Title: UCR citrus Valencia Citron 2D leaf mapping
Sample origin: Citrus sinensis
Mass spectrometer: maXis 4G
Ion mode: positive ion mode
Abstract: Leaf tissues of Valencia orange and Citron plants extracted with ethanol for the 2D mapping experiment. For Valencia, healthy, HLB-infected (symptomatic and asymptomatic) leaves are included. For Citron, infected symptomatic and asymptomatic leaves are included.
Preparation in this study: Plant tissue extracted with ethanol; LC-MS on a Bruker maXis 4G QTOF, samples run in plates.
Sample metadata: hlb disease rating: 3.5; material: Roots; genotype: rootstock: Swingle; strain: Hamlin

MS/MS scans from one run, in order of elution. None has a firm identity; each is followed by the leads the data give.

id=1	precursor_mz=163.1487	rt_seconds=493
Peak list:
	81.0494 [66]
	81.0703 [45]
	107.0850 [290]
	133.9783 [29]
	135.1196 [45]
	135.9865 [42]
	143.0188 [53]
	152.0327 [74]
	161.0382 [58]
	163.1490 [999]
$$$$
Composition C12H19+; not identified further. This scan alone may not settle the call.

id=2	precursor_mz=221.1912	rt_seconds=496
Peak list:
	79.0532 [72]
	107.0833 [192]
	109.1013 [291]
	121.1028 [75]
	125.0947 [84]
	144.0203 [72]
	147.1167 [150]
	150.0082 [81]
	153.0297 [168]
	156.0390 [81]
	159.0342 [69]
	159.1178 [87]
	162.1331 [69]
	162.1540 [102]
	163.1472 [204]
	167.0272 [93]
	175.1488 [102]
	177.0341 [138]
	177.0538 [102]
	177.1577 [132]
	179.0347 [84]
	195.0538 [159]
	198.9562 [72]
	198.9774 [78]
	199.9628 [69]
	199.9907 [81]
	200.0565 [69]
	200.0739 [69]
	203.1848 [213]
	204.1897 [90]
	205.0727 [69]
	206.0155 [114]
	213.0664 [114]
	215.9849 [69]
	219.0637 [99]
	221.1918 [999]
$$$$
Best ion formula, uncertain: C15H25O+.

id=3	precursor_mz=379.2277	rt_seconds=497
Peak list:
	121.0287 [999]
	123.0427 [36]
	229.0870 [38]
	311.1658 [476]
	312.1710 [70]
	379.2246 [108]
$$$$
Best ion formula, uncertain: C25H31O3+. Another ion of the same compound would help confirm this.
Peak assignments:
379.2246 precursor
311.1658 C20H23O3+
121.0287 C7H5O2+

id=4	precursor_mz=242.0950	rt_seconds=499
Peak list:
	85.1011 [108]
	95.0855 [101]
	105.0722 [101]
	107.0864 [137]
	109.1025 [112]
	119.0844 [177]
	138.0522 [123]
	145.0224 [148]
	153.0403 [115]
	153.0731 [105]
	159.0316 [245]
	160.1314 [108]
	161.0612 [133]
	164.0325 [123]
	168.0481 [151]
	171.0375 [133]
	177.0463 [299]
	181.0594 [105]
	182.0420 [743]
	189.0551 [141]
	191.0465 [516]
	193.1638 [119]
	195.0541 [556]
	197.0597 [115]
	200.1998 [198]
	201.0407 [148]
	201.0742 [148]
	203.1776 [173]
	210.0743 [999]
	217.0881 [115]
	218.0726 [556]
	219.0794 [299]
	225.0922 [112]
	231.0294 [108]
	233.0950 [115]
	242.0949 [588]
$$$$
Fragments with one fitting formula: 109.1025 C8H13+, 107.0864 C8H11+, 95.0855 C7H11+, 85.1011 C6H13+.

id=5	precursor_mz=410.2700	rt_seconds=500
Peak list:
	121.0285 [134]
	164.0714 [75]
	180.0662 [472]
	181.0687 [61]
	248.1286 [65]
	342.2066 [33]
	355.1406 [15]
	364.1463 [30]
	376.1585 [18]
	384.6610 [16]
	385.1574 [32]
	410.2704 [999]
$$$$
Ranked ion formulas (unconfirmed): C23H40NO3S+ 0.11.

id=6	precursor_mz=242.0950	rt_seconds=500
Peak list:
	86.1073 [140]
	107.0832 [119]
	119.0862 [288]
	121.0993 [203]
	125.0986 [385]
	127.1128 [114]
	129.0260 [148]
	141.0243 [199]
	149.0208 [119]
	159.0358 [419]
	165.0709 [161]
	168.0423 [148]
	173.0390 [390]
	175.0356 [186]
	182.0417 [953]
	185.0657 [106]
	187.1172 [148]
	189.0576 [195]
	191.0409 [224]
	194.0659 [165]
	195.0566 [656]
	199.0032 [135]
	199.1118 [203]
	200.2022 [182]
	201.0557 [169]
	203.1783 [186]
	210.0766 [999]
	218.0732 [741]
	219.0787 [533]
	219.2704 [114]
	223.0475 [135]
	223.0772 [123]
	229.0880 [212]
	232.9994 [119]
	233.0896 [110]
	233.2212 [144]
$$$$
Fragments with one fitting formula: 127.1128 C8H15O+, 119.0862 C9H11+.

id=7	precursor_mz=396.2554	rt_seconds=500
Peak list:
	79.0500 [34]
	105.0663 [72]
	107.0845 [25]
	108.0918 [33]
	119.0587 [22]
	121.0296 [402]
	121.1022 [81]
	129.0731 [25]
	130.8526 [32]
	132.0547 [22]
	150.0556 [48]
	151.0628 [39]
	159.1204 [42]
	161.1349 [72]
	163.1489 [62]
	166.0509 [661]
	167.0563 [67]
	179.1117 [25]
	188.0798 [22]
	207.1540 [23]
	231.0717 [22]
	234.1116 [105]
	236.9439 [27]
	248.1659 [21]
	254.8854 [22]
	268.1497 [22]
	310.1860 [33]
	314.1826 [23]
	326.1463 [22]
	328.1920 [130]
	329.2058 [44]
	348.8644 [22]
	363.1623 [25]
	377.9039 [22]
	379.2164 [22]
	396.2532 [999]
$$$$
Best ion formula, uncertain: C25H34NO3+.
Peak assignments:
396.2532 precursor
328.1920 C20H26NO3+
234.1116 C13H16NO3+
166.0509 C8H8NO3+
163.1489 C12H19+
150.0556 C8H8NO2+
121.1022 C9H13+
121.0296 C7H5O2+

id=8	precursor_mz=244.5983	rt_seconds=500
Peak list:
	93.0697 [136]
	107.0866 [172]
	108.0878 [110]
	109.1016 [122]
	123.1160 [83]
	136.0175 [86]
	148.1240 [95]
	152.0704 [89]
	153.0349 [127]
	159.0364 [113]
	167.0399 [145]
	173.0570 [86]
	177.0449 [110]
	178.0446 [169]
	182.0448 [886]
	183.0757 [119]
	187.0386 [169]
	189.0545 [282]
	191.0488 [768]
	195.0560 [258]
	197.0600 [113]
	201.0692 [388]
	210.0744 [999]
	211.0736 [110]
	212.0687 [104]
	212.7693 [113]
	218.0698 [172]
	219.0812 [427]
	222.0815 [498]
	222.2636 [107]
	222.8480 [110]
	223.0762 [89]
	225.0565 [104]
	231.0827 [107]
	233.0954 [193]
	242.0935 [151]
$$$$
No annotation.

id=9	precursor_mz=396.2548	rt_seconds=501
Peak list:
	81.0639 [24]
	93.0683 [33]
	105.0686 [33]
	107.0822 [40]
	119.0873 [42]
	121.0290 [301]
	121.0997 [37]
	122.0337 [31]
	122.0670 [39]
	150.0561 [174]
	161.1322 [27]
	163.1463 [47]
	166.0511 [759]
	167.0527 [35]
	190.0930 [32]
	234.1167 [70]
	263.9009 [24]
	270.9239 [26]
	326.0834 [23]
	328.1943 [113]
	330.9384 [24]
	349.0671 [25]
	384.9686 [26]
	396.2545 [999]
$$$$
Ion C25H34NO3+, likely [M+H]+ of C25H33NO3; structure open. This scan alone may not settle the call.
Peak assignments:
396.2545 precursor
166.0511 C8H8NO3+
150.0561 C8H8NO2+
121.0997 C9H13+
121.0290 C7H5O2+
105.0686 C8H9+
93.0683 C7H9+

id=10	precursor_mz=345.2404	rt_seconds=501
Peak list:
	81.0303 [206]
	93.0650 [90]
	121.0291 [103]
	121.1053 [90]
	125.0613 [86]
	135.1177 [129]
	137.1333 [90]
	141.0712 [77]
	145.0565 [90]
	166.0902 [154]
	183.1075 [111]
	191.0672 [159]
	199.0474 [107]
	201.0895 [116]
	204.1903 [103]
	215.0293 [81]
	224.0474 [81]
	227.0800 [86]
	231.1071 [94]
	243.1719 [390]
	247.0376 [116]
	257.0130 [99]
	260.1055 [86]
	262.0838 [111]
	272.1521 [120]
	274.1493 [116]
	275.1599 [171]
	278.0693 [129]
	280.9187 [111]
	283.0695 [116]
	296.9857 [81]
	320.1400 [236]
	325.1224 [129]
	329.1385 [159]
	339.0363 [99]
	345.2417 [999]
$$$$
Best ion formula, uncertain: C22H33O3+. This scan alone may not settle the call. Some main peaks are unassigned, so the spectrum may be mixed.

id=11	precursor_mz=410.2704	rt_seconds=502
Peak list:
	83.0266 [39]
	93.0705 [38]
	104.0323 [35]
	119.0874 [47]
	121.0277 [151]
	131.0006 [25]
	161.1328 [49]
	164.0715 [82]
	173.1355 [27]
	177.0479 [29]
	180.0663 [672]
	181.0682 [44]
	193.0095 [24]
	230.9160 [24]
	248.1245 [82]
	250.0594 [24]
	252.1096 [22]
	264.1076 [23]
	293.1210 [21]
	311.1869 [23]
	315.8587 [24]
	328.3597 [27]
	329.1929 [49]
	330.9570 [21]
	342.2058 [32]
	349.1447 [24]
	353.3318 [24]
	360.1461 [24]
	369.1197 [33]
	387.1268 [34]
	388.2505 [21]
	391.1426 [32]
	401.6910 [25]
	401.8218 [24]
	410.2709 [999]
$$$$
Fragments with one fitting formula: 161.1328 C12H17+, 93.0705 C7H9+.

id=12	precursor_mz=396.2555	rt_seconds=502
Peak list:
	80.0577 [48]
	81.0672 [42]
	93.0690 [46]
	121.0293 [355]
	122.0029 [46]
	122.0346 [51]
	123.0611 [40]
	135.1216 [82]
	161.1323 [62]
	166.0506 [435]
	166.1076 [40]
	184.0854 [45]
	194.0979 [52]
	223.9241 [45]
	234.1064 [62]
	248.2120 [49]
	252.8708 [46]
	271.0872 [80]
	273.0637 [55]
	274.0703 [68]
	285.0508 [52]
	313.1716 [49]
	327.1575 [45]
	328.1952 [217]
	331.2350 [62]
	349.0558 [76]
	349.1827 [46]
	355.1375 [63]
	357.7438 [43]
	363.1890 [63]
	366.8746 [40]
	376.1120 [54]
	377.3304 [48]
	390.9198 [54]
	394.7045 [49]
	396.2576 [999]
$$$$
Ranked ion formulas (unconfirmed): C22H38NO3S+ 0.08. Mass differences fit C5H8 to 328.1952. Fragments with one fitting formula: 161.1323 C12H17+.

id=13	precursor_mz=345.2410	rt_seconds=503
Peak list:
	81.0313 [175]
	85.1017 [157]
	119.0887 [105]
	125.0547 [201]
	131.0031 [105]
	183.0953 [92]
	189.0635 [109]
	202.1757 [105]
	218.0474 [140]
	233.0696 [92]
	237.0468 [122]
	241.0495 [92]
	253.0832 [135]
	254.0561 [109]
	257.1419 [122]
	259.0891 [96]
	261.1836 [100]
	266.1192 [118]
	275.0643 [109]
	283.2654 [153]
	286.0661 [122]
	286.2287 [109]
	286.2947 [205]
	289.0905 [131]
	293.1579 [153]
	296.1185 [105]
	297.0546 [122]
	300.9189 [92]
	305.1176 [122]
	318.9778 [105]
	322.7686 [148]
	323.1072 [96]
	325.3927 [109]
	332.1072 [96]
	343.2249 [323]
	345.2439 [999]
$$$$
Best ion formula, uncertain: C22H33O3+. This scan alone may not settle the call. Some main peaks are unassigned, so the spectrum may be mixed.

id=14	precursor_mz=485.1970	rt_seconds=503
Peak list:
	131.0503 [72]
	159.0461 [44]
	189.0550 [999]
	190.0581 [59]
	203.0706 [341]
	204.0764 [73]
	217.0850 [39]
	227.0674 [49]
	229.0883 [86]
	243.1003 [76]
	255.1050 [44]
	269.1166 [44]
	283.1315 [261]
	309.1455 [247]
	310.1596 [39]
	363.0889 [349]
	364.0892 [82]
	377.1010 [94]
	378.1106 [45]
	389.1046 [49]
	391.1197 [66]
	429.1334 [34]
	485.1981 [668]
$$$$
Ion C30H29O6+, likely [M+H]+ of C30H28O6; structure open. Class: Coumarins and derivatives.
Peak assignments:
485.1981 precursor
391.1197 C23H19O6+
389.1046 C23H17O6+
377.1010 C22H17O6+
363.0889 C21H15O6+
309.1455 C20H21O3+
283.1315 C18H19O3+
269.1166 C17H17O3+
243.1003 C15H15O3+
203.0706 C12H11O3+
189.0550 C11H9O3+
131.0503 C9H7O+

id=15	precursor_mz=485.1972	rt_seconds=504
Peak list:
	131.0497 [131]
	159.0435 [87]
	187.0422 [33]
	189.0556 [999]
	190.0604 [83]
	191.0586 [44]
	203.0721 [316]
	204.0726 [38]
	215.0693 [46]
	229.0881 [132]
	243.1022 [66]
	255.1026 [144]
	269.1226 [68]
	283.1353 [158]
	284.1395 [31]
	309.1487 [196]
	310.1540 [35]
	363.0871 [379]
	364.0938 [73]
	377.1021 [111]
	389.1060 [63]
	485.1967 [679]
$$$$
Ion C30H29O6+, likely [M+H]+ of C30H28O6; structure open. Class: Coumarins and derivatives.
Peak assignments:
485.1967 precursor
377.1021 C22H17O6+
363.0871 C21H15O6+
309.1487 C20H21O3+
255.1026 C16H15O3+
243.1022 C15H15O3+
215.0693 C13H11O3+
189.0556 C11H9O3+
159.0435 C10H7O2+
131.0497 C9H7O+

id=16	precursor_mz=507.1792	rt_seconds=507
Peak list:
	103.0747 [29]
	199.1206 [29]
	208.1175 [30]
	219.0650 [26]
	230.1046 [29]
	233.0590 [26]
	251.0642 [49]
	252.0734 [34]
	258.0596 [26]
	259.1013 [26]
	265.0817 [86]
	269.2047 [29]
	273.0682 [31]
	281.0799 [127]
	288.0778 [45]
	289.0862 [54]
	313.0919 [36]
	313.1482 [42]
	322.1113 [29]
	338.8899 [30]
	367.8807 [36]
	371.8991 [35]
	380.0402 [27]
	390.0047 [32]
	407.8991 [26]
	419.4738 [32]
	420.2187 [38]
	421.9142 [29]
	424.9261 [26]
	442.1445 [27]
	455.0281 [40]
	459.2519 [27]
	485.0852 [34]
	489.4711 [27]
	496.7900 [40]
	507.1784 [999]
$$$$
Best ion formula, uncertain: C30H28NaO6+. This scan alone may not settle the call.
